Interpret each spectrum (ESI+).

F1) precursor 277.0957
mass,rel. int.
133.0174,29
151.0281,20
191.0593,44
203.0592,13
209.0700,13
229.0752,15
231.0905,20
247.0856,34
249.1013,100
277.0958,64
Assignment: Reads as calcium adduct ion (CaC10H21O6+). It comes off at 208 s.

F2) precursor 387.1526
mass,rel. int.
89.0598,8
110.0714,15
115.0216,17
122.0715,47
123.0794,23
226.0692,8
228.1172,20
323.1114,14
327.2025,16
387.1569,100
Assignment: Fragments with one fitting formula: 122.0715 C6H8N3+, 110.0714 C5H8N3+, 89.0598 C4H9O2+. Commonly read as 110.0714 (histidine immonium), 89.0598 (polyethylene glycol unit), though other structures fit. Formula: undetermined. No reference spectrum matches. It comes off at 210 s.

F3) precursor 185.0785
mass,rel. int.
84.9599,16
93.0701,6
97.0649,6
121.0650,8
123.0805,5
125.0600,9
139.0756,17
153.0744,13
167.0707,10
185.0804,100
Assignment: Formula: undetermined. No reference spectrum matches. It comes off at 221 s.

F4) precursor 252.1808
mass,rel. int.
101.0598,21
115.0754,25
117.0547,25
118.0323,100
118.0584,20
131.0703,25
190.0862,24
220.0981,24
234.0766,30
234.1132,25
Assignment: Formula: undetermined. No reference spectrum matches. It comes off at 234 s.

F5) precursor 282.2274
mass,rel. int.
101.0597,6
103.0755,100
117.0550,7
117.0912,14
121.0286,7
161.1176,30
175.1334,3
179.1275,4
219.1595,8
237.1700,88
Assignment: Losses from the precursor: C2H7N to 237.1700. C13H32NO5+; most likely C13H28O5 as [M+NH4]+. No structure assigned. It comes off at 235 s.

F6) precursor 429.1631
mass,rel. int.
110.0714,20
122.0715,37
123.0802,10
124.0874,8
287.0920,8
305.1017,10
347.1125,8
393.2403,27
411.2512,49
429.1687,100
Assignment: Fragments with one fitting formula: 124.0874 C6H10N3+, 123.0802 C8H11O+, 122.0715 C6H8N3+, 110.0714 C5H8N3+. Commonly read as 110.0714 (histidine immonium), though other structures fit. Formula: undetermined. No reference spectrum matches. It comes off at 247 s.

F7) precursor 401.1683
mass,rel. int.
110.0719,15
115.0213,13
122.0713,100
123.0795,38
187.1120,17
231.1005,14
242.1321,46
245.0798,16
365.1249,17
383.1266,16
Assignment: Fragments with one fitting formula: 122.0713 C6H8N3+. Formula: undetermined. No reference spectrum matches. It comes off at 249 s.

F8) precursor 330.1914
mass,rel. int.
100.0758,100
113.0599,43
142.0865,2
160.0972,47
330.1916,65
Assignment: Ion formula probably C16H28NO6+. It comes off at 258 s.

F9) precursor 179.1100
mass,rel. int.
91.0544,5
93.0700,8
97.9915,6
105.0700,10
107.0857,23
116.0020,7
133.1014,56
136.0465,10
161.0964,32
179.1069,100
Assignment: Formula: undetermined. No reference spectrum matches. It comes off at 270 s.

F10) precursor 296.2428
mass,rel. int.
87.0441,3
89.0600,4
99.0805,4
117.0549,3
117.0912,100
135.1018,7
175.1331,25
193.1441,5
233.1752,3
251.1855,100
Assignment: Losses from the precursor: C2H7N to 251.1855. [M+NH4]+ of C14H30O5; best candidate, uncertain: CCOCC(C)OCC(C)OCC(C)OCC(C)O. It comes off at 273 s.
Ranked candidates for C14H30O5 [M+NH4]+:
- CCOCC(C)OCC(C)OCC(C)OCC(C)O (62%)
- 2-[2-[2-(2-ethoxypropoxy)propoxy]propoxy]propan-1-ol, CCOC(C)COC(C)COC(C)COC(C)CO (6%)
- something else (32%)

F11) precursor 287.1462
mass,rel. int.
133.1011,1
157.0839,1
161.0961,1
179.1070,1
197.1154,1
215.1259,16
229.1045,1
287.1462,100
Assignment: Ion formula probably C12H24NaO6+. It comes off at 273 s.

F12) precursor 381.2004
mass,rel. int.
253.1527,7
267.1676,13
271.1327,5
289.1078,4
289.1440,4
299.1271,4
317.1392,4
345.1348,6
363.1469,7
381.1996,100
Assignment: Formula: undetermined. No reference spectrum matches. It comes off at 277 s.

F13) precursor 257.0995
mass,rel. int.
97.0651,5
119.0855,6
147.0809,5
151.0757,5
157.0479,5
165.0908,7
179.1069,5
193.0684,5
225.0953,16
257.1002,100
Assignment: Fragments with one fitting formula: 119.0855 C9H11+, 97.0651 C6H9O+. Formula: undetermined. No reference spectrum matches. It comes off at 281 s.

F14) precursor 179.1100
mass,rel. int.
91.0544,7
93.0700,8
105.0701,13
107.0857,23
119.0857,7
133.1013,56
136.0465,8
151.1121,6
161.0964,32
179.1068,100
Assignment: Formula: undetermined. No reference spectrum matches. It comes off at 294 s.

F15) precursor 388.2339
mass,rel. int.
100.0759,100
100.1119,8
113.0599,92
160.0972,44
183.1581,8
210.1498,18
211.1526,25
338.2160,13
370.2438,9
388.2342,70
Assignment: Fragments with one fitting formula: 160.0972 C7H14NO3+, 113.0599 C6H9O2+, 100.1119 C6H14N+, 100.0759 C5H10NO+. Ranked ion formulas (unconfirmed): C19H34NO7+ (score 0.57, explains 66%). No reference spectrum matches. It comes off at 319 s.

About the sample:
Organism: Pseudo-nitzschia subpacifica
Mass spectrometer: Q-Exactive
Sample metadata: extract: unfiltered; material: culture dissolved organic matter
Data set: Pseudonitzschia Metabolomes
Keywords: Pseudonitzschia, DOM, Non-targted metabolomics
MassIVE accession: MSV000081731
